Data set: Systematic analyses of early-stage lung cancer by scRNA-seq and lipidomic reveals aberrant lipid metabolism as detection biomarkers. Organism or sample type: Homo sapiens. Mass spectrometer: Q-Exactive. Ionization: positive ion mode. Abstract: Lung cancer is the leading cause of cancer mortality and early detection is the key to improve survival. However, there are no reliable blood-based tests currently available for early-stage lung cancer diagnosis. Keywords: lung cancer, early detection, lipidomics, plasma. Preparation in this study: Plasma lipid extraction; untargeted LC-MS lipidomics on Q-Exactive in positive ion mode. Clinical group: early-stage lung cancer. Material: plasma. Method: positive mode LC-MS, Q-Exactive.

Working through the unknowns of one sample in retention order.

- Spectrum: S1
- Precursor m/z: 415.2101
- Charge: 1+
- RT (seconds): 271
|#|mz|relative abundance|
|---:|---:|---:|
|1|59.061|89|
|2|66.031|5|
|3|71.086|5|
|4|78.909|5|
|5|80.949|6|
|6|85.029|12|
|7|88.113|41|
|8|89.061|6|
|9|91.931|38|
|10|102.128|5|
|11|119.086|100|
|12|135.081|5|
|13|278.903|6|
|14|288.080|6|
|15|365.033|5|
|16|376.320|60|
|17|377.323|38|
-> Best ion formula, uncertain: C24H31O6+. A better scan would help confirm this. Some main peaks are unassigned, so the spectrum may be mixed.

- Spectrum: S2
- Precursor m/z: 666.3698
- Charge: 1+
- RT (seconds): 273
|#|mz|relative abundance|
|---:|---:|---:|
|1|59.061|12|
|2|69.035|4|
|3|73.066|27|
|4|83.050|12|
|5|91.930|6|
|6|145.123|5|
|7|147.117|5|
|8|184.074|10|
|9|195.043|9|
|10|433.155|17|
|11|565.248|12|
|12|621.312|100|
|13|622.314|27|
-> Low-mass fragments fit 147.117 C11H15+, 73.066 C4H9O+, 59.061 C2H7N2+.

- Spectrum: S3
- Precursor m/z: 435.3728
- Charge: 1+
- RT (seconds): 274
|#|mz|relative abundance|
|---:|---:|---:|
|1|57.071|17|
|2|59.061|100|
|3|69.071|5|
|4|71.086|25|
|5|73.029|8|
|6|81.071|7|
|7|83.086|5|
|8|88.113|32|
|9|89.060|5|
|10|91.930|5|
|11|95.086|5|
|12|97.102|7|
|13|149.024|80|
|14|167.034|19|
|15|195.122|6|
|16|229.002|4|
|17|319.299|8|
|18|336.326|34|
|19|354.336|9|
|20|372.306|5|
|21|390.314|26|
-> Low-mass fragments fit 97.102 C7H13+, 89.060 C4H9O2+, 88.113 C5H14N+, 81.071 C6H9+, 73.029 C3H5O2+, 71.086 C5H11+, 69.071 C5H9+, 59.061 C2H7N2+, 57.071 C4H9+.

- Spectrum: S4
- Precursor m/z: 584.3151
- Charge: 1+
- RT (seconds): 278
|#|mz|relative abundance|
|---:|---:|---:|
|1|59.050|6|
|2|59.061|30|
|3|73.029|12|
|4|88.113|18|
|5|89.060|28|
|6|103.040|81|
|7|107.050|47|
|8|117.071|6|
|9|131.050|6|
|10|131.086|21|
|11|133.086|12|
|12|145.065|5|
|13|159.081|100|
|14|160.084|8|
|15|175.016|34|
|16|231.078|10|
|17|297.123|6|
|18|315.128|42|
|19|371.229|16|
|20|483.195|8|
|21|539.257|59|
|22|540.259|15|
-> Low-mass fragments fit 131.086 C10H11+, 117.071 C9H9+, 103.040 C4H7O3+, 89.060 C4H9O2+, 88.113 C5H14N+, 73.029 C3H5O2+, 59.061 C2H7N2+, 59.050 C3H7O+. Often a marker: 89.060 (polyethylene glycol unit); isomers are possible.

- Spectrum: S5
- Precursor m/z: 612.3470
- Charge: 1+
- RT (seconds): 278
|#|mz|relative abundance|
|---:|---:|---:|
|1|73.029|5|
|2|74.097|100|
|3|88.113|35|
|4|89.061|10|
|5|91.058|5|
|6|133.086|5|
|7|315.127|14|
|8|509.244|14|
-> Low-mass fragments fit 89.061 C4H9O2+, 88.113 C5H14N+, 74.097 C4H12N+.

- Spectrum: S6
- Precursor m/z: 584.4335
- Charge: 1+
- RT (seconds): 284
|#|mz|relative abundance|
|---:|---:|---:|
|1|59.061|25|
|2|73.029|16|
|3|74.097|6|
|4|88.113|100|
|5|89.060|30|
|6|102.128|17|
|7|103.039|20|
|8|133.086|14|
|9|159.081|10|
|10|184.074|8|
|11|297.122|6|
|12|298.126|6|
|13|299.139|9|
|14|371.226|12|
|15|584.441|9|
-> Low-mass fragments fit 103.039 C4H7O3+, 102.128 C6H16N+, 89.060 C4H9O2+, 88.113 C5H14N+, 74.097 C4H12N+, 73.029 C3H5O2+, 59.061 C2H7N2+. Often a marker: 89.060 (polyethylene glycol unit); isomers are possible.

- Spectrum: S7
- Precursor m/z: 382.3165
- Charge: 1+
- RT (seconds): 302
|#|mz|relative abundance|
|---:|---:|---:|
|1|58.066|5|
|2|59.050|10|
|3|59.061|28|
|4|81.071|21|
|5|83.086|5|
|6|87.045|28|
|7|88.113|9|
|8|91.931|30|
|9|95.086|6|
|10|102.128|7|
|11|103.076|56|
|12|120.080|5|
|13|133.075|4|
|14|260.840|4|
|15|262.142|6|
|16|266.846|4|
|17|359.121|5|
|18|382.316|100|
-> Low-mass fragments fit 102.128 C6H16N+, 95.086 C7H11+, 88.113 C5H14N+, 87.045 C4H7O2+, 83.086 C6H11+, 81.071 C6H9+, 59.061 C2H7N2+, 59.050 C3H7O+, 58.066 C3H8N+.

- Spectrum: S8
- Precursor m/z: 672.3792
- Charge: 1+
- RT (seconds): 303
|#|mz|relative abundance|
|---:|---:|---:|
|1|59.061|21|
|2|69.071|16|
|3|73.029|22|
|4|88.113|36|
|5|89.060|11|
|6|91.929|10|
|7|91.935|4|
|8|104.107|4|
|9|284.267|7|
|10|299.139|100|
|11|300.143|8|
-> Low-mass fragments fit 89.060 C4H9O2+, 88.113 C5H14N+, 73.029 C3H5O2+, 69.071 C5H9+, 59.061 C2H7N2+.
